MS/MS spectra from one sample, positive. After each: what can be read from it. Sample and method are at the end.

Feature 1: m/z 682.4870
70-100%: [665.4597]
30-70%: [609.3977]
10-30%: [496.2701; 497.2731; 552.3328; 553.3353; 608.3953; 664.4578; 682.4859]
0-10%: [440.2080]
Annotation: Ion formula probably C42H67NO4P+. The selected precursor is its M+2 isotope peak. Observed at 454 s.

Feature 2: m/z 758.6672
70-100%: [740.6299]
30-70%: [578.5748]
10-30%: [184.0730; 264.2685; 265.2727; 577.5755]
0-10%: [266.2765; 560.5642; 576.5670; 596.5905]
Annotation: Ranked ion formulas (unconfirmed): C48H88NO5+ (score 0.46, explains 75%). Observed at 444 s.

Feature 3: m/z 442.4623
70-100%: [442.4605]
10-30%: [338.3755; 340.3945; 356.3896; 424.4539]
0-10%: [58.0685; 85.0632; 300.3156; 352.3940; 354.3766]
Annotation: Composition C28H60NO2+; not identified further. Observed at 454 s.
Peak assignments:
- 338.3755 = C23H48N+ loss of C5H12O2
- 340.3945 = C23H50N+ loss of C5H10O2
- 356.3896 = C23H50NO+ loss of C5H10O
- 442.4605 = C28H60NO2+ (precursor)

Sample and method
Source: Mus musculus
Sample: time: 24 weeks of age; treatment: high-fat diet, diet reversed to control; material: sciatic nerve; strain: C57BL/6
Data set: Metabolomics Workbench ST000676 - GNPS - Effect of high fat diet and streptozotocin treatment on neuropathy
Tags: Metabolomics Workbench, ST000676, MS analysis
